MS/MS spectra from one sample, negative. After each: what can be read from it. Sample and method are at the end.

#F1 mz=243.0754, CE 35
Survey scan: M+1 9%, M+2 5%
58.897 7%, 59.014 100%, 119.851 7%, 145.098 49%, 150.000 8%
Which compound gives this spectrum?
Tentative formulas, best first: C6H16N2O6P- (68% of fragment height). If right, neutral C6H17N2O6P, [M-H]-. If C6H16N2O6P-: fragment formulas: 145.098 C6H13N2O2-, 59.014 C2H3O2-. Mass differences fit H3PO4 to 145.098. Elutes at 515 s.

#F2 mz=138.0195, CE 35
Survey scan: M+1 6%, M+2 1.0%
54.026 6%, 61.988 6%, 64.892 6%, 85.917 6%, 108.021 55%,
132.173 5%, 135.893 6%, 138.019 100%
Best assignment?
Ion formula C6H4NO3-; adduct and structure open. Elutes at 516 s.

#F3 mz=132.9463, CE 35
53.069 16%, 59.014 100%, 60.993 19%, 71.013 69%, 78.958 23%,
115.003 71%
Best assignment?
No confident match or formula. Elutes at 516 s.

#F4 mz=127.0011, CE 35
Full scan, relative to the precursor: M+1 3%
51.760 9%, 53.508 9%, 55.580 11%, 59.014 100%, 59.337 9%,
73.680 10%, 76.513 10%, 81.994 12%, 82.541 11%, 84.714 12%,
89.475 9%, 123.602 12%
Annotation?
Tentative composition C3H4NaO4-. This ion alone may not settle the call. (p = 0.75). Elutes at 516 s.
Peaks: 59.014 C2H3O2- (CHNaO2 lost)

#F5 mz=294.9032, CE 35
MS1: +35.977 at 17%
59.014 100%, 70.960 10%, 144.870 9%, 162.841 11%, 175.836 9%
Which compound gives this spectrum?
Probably not a sample metabolite as such: salt cluster ion, C4H6O8ClK2-. A better scan would help confirm this. (p = 0.95). Elutes at 516 s.

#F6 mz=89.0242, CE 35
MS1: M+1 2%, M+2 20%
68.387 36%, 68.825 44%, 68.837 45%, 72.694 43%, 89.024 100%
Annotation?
Ion formula C3H5O3-; adduct and structure open. A better scan would help confirm this. Much of the strong signal is not assigned to this ion. Elutes at 519 s.

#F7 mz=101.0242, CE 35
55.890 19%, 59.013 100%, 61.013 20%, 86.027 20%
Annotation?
Ion formula C4H5O3-; adduct and structure open. A better scan would help confirm this. (p = 0.92). Elutes at 519 s.
Peaks: 59.013 C2H3O2- (C2H2O lost)

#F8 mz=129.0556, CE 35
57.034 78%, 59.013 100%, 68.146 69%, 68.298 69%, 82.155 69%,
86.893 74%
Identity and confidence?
Ion formula C6H9O3-; adduct and structure open. Much of the strong signal is not assigned to this ion. Elutes at 520 s.

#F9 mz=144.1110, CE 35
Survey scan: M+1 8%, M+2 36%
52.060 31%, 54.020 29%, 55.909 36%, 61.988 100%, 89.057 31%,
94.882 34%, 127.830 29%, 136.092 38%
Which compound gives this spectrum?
Tentative composition C8H15O2-. What was isolated is the M+1 isotope of that ion. Elutes at 520 s.

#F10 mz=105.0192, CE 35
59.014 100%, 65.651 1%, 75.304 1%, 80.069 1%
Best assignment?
Tentative composition C3H5O4-. A better scan would help confirm this. (p = 0.88). Elutes at 520 s.
Peaks: 59.014 C2H3O2- (CH2O2 lost)

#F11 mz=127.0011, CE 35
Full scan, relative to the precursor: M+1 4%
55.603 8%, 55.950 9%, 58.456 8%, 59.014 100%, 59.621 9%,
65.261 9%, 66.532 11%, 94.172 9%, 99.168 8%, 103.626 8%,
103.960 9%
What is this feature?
Tentative composition C3H4NaO4-. This ion alone may not settle the call. (p = 0.77). Elutes at 521 s.
Peaks: 59.014 C2H3O2- (CHNaO2 lost)

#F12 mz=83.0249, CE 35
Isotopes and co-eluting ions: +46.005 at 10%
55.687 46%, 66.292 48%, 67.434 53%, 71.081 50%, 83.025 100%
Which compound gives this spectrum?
Tentative composition C3H3N2O-. A better scan would help confirm this. Much of the strong signal is not assigned to this ion. Elutes at 522 s.

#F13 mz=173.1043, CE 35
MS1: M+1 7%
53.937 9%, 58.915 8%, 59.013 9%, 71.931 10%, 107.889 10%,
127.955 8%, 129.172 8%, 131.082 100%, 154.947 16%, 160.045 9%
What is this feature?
Ion C6H13N4O2-, likely [M-H]- of C6H14N4O2; structure open. A better scan would help confirm this. (p = 0.91). Elutes at 523 s.
Peaks: 59.013 C2H3O2- (C4H10N4 lost); 131.082 C5H11N2O2- (CH2N2 lost)
Possible structures for C6H14N4O2 [M-H]- (probability): Arginine, NC(N)=NCCCC(N)C(=O)O 0.42; other 0.58

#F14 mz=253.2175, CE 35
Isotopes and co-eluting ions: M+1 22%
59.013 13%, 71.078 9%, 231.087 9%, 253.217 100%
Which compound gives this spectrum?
Tentative composition C16H29O2-. Elutes at 524 s.

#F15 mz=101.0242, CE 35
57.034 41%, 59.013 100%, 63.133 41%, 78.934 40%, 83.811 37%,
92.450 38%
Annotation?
Tentative composition C4H5O3-. Much of the strong signal is not assigned to this ion. Elutes at 524 s.

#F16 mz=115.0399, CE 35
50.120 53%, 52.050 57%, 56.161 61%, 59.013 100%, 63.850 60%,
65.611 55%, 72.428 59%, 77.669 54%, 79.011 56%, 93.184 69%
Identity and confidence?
Ion formula C5H7O3-; adduct and structure open. A better scan would help confirm this. Much of the strong signal is not assigned to this ion. The spectrum may be mixed. Elutes at 525 s.

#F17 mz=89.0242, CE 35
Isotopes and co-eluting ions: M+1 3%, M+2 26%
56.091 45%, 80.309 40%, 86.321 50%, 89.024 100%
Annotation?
Ion formula C3H5O3-; adduct and structure open. A better scan would help confirm this. Much of the strong signal is not assigned to this ion. Elutes at 525 s.

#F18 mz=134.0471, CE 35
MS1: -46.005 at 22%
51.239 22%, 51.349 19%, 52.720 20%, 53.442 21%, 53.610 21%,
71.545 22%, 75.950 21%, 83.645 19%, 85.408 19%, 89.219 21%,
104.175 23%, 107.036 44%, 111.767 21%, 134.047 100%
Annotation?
Ion formula C5H4N5-; adduct and structure open. A better scan would help confirm this. Much of the strong signal is not assigned to this ion. Elutes at 525 s.

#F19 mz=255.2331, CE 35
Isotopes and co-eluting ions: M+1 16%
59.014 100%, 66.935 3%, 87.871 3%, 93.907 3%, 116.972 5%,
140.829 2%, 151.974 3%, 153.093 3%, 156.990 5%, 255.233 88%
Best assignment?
Ion C16H31O2-, likely [M-H]- of C16H32O2; structure open. A better scan would help confirm this. (p = 0.89). Elutes at 526 s.
Peaks: 59.014 C2H3O2- (C14H28 lost); 255.233 precursor
Possible structures for C16H32O2 [M-H]- (probability): Tetradecyl acetate, CCCCCCCCCCCCCCOC(C)=O 0.14; tetradecan-2-yl acetate, CCCCCCCCCCCCC(C)OC(C)=O 0.04; other 0.82

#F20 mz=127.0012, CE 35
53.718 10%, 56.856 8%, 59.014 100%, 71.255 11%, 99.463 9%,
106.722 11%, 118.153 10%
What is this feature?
Tentative composition C3H4NaO4-. This ion alone may not settle the call. (p = 0.85). Elutes at 526 s.
Peaks: 59.014 C2H3O2- (CHNaO2 lost)

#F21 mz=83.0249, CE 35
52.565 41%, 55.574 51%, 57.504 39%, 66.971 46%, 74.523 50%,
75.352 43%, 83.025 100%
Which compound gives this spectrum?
Tentative composition C3H3N2O-. A better scan would help confirm this. Much of the strong signal is not assigned to this ion. Elutes at 527 s.

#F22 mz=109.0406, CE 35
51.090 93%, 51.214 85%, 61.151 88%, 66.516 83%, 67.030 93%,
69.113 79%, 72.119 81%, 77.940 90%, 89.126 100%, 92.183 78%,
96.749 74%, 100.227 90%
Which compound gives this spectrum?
Ion formula C5H5N2O-; adduct and structure open. A better scan would help confirm this. Much of the strong signal is not assigned to this ion. The spectrum may be mixed. Elutes at 527 s.

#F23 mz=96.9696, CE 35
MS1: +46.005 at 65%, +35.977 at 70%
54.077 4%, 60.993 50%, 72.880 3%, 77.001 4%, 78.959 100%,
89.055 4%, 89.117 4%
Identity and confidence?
Ion CH2ClO3-, likely [M-H]- of CH3ClO3; structure open. A better scan would help confirm this. (p = 0.71). Elutes at 528 s.
Peaks: 60.993 CHO3- (HCl lost); 78.959 CClO2- (H2O lost)
Possible structures (probability): chloromethanetriol, OC(O)(O)Cl as [M-H]- 0.25; Carbonic acid, O=C(O)O as [M+Cl]- 0.05; other 0.70

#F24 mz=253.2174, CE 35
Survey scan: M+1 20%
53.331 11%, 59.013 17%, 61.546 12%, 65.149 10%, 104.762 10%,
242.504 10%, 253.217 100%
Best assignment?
Tentative composition C16H29O2-. A better scan would help confirm this. Elutes at 529 s.

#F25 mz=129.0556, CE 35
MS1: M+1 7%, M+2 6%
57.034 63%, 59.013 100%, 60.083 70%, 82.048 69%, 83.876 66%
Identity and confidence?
Tentative composition C6H9O3-. Much of the strong signal is not assigned to this ion. Elutes at 530 s.

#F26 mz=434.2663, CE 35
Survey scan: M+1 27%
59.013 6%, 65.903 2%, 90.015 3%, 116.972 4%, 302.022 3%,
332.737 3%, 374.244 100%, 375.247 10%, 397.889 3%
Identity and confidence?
Tentative composition C23H36N3O5-. A better scan would help confirm this. (p = 0.88). Elutes at 530 s.
Peaks: 59.013 C2H3O2-; 374.244 C21H32N3O3- (C2H4O2 lost)

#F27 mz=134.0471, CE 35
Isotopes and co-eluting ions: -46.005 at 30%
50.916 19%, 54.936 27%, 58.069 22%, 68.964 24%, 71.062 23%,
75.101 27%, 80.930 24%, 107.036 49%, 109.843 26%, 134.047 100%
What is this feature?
Tentative composition C5H4N5-. Much of the strong signal is not assigned to this ion. Elutes at 530 s.

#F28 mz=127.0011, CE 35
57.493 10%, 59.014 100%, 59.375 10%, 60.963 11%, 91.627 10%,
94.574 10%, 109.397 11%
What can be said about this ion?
Tentative composition C3H4NaO4-. This ion alone may not settle the call. (p = 0.78). Elutes at 532 s.
Peaks: 59.014 C2H3O2- (CHNaO2 lost)

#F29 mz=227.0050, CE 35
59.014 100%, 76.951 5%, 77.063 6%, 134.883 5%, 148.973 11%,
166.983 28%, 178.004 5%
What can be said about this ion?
Unassigned. The spectrum may be mixed. Elutes at 532 s.

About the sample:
Species: Vibrio cholerae
Instrument: Thermo Fusion Orbitrap
Strain: N16961 background
Method: hilic neg
Genotype: wild type
Material: bacterial cells
Sample metadata: sample source: Bacterial origin
Study: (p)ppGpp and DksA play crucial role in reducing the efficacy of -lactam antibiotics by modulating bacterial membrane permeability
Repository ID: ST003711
